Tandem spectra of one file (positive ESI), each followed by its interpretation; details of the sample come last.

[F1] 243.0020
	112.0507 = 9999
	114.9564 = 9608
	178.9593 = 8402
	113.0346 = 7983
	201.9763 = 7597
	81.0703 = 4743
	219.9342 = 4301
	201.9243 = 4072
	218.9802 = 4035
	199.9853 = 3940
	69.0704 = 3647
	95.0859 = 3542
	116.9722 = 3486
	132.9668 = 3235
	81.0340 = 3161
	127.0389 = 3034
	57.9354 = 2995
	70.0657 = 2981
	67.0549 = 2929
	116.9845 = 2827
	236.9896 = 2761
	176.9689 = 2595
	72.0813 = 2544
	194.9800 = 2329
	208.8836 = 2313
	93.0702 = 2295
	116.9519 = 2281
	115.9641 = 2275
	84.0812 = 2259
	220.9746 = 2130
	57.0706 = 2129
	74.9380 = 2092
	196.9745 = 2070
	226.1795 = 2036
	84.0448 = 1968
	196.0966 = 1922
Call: No formula scored well. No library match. Retention time: 5.8 min.

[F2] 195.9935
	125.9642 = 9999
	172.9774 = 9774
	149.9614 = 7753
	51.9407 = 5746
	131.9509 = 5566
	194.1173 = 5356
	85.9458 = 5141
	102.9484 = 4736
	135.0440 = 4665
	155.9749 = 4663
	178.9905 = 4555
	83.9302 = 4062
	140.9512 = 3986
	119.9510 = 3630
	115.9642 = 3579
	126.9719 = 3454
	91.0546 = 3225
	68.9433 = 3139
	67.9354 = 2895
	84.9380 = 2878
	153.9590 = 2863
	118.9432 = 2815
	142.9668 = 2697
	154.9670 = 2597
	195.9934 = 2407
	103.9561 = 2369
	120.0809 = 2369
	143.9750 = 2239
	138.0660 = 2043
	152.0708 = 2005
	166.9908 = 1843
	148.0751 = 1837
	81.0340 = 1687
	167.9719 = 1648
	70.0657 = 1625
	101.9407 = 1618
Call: Likely inorganic or metal-containing ion. This scan alone may not settle the call. Retention time: 5.6 min.

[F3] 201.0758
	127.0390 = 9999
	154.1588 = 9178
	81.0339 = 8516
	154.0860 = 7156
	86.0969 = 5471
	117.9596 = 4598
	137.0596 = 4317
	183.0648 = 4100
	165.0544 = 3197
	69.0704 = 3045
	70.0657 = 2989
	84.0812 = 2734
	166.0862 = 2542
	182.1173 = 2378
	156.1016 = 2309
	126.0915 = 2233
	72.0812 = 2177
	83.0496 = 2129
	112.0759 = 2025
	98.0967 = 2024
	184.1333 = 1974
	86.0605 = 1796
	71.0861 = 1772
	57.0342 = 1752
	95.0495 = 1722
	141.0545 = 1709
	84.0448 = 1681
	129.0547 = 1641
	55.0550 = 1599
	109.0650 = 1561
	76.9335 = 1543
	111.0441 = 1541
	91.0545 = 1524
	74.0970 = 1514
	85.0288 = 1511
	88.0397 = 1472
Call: Losses from the precursor: H2O to 183.0648, 2 H2O to 165.0544, C2H4O2 to 141.0545, CH2O2 + H2O to 137.0596. Low-mass fragments fit 95.0495 C6H7O+, 91.0545 C7H7+, 85.0288 C4H5O2+, 84.0448 C4H6NO+, 83.0496 C5H7O+, 81.0339 C5H5O+, 71.0861 C5H11+, 70.0657 C4H8N+, 69.0704 C5H9+, 57.0342 C3H5O+, 55.0550 C4H7+. No formula scored well. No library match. Retention time: 5.7 min.

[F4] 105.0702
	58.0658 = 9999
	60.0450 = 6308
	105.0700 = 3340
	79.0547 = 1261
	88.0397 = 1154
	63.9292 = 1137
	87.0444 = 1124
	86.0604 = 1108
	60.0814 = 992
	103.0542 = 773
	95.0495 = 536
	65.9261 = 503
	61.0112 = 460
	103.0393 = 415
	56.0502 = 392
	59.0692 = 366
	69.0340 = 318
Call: Tentative composition C8H9+. May be an in-source fragment. Some main peaks are unassigned, so the spectrum may be mixed. Retention time: 5.7 min.

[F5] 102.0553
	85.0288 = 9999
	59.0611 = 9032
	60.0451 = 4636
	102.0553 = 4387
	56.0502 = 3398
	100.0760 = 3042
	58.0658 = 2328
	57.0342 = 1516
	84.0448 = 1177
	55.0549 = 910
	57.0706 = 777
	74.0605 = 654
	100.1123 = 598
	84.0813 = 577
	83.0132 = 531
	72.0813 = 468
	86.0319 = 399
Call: Likely formula C4H7NO2 ([M+H]+, ion C4H8NO2+). Retention time: 5.6 min.
Possible structures for C4H7NO2 [M+H]+ (probability): Acetoacetamide, CC(=O)CC(N)=O, p=0.36; other, p=0.64
Peak formulas, by exact mass: 102.0553 = C4H8NO2+ (precursor); 85.0288 = C4H5O2+ loss of NH3; 84.0448 = C4H6NO+ loss of H2O; 74.0605 = C3H8NO+ loss of CO; 60.0451 = C2H6NO+ loss of C2H2O; 58.0658 = C3H8N+ loss of CO2; 57.0342 = C3H5O+ loss of CH3NO; 56.0502 = C3H6N+ loss of CH2O2

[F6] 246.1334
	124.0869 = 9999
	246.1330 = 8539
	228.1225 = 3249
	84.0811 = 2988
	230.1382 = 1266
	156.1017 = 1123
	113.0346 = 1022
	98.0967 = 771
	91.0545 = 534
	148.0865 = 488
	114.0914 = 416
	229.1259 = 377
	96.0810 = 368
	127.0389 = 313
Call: Tentative composition C11H20NO5+. This scan alone may not settle the call. Retention time: 5.7 min.

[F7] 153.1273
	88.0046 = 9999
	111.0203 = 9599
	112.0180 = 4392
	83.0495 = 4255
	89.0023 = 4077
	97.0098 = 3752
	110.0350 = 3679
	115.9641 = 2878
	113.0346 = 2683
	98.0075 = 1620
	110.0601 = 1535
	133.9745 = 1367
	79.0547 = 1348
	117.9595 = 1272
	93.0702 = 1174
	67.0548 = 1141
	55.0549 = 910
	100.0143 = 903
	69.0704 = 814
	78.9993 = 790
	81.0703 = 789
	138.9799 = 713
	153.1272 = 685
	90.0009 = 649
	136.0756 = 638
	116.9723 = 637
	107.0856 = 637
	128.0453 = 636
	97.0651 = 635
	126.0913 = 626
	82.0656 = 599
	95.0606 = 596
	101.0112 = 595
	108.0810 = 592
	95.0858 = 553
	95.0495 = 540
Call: Tentative composition C10H17O+. Some main peaks are unassigned, so the spectrum may be mixed. Retention time: 5.6 min.

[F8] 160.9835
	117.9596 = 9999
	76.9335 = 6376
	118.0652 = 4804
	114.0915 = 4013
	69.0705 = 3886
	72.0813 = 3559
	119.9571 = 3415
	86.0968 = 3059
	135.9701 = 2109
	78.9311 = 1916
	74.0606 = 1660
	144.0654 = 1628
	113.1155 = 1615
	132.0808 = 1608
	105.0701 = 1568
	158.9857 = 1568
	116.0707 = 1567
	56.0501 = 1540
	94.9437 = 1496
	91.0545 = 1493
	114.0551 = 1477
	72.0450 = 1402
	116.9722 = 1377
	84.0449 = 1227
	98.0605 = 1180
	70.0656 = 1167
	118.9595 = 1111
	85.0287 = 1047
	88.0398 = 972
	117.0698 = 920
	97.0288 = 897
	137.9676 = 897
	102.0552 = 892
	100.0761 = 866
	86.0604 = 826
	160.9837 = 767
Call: No formula scored well. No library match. Retention time: 5.7 min.

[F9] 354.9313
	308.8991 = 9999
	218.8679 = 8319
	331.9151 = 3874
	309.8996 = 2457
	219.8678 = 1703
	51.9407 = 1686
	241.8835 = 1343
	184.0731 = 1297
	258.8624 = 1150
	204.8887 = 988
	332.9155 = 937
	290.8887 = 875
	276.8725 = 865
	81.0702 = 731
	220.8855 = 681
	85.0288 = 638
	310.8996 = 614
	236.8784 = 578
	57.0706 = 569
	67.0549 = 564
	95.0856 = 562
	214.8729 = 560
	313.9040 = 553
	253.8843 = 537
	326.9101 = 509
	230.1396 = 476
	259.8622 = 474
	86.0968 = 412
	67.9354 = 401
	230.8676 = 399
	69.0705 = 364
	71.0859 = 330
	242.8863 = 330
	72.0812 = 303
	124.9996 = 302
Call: Likely inorganic or metal-containing ion. Retention time: 5.6 min.

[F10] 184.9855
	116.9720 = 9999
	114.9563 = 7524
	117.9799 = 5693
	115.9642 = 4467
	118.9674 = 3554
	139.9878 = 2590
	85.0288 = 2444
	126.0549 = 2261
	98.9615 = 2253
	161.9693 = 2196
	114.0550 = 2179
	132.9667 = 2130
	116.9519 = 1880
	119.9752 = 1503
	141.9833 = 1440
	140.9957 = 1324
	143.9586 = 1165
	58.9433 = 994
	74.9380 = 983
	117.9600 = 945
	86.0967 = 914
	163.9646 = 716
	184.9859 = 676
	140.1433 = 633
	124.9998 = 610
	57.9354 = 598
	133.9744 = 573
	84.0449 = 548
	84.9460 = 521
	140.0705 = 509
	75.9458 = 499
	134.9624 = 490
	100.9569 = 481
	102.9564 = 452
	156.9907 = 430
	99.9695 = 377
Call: Likely inorganic or metal-containing ion. Retention time: 5.6 min.

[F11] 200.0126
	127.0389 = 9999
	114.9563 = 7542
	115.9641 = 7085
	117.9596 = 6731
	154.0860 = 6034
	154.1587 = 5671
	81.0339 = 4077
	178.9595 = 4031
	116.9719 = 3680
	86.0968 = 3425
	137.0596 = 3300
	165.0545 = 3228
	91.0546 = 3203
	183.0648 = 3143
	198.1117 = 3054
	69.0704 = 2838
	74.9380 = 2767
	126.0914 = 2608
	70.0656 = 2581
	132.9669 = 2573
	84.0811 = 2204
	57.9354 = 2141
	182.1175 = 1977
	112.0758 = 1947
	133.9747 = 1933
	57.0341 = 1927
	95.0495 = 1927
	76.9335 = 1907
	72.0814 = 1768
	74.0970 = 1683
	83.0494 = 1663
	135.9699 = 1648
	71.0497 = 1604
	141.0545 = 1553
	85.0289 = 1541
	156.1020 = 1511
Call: Likely inorganic or metal-containing ion. This scan alone may not settle the call. Retention time: 5.7 min.

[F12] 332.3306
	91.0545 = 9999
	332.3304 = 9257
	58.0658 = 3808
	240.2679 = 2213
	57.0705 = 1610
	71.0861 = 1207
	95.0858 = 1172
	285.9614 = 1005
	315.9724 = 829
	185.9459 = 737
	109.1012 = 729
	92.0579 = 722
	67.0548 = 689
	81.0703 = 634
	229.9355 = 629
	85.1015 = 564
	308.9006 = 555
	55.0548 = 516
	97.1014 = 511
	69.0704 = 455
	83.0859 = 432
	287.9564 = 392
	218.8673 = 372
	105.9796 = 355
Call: Likely Benzyl-dimethyl-tetradecylammonium, CCCCCCCCCCCCCC[N+](C)(C)Cc1ccccc1 or a close isomer (C23H42N, [M]+). Likely class: Benzene and substituted derivatives. Retention time: 5.6 min.
Possible structures for C23H42N [M]+ (probability): Benzyl-dimethyl-tetradecylammonium, CCCCCCCCCCCCCC[N+](C)(C)Cc1ccccc1, p=0.71; other, p=0.29
Peak formulas, by exact mass: 332.3304 = C23H42N+ (precursor); 240.2679 = C16H34N+ loss of C7H8; 109.1012 = C8H13+; 97.1014 = C7H13+; 95.0858 = C7H11+; 91.0545 = C7H7+; 85.1015 = C6H13+; 83.0859 = C6H11+; 81.0703 = C6H9+; 71.0861 = C5H11+; 69.0704 = C5H9+; 67.0548 = C5H7+; 58.0658 = C3H8N+; 57.0705 = C4H9+; 55.0548 = C4H7+

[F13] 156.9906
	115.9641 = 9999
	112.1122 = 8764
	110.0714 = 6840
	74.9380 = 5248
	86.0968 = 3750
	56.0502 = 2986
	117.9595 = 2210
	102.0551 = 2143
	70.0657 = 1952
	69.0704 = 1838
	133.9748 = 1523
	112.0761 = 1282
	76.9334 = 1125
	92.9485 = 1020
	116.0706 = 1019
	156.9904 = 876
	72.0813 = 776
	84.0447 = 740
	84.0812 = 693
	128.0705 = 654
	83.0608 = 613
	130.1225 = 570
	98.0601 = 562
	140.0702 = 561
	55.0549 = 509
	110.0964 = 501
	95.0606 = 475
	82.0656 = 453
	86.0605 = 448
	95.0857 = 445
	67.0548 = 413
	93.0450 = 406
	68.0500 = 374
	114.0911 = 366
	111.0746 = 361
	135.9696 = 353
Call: Likely inorganic or metal-containing ion. This scan alone may not settle the call. Retention time: 5.6 min.

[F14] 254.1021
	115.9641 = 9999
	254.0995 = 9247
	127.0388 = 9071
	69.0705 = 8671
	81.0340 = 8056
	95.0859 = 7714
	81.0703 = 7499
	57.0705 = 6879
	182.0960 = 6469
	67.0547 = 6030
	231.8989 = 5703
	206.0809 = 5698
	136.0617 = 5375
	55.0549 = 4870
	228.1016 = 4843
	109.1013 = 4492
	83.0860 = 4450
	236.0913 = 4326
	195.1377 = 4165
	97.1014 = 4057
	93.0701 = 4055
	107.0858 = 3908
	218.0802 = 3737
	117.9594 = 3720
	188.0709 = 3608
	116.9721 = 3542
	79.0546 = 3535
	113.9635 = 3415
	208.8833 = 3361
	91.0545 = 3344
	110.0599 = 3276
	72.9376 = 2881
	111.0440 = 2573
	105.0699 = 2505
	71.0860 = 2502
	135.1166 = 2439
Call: Losses from the precursor: H2O to 236.0913. Low-mass fragments fit 109.1013 C8H13+, 107.0858 C8H11+, 105.0699 C8H9+, 97.1014 C7H13+, 95.0859 C7H11+, 93.0701 C7H9+, 91.0545 C7H7+, 83.0860 C6H11+, 81.0703 C6H9+, 81.0340 C5H5O+, 79.0546 C6H7+, 71.0860 C5H11+, 69.0705 C5H9+, 67.0547 C5H7+, 57.0705 C4H9+, 55.0549 C4H7+. No formula scored well. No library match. Retention time: 5.8 min.

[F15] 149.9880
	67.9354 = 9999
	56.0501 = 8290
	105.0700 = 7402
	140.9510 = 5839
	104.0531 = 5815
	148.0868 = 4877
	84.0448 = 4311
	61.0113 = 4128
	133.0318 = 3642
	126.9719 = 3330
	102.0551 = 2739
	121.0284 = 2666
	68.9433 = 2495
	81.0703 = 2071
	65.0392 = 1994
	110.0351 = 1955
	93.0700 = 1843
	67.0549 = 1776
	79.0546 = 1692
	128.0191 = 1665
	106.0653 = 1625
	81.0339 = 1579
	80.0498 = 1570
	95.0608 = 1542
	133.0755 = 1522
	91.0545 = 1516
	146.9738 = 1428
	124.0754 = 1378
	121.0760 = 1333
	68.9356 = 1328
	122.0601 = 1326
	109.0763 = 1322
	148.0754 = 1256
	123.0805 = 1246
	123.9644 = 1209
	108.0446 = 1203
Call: No formula scored well. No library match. Retention time: 5.7 min.

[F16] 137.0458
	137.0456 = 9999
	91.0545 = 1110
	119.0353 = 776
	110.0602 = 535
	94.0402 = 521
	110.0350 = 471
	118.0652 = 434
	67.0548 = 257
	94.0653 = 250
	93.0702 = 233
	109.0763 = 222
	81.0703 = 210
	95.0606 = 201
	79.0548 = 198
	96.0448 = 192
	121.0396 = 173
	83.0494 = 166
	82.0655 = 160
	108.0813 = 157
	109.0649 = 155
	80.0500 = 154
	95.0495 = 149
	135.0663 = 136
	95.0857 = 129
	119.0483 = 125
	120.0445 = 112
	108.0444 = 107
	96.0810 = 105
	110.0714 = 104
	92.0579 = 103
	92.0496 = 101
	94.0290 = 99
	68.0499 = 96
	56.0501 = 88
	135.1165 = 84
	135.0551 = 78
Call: Likely formula C5H4N4O ([M+H]+, ion C5H5N4O+). Retention time: 5.6 min.

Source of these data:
Organism or sample type: Mus musculus
Acquired on: Q Exactive Plus
Health: acute Chagas disease
Method: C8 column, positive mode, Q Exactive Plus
Time: 17 days after infection
Treatment: infected, vehicle (water)
Material: liver
Strain: C3H/HeJ
Study: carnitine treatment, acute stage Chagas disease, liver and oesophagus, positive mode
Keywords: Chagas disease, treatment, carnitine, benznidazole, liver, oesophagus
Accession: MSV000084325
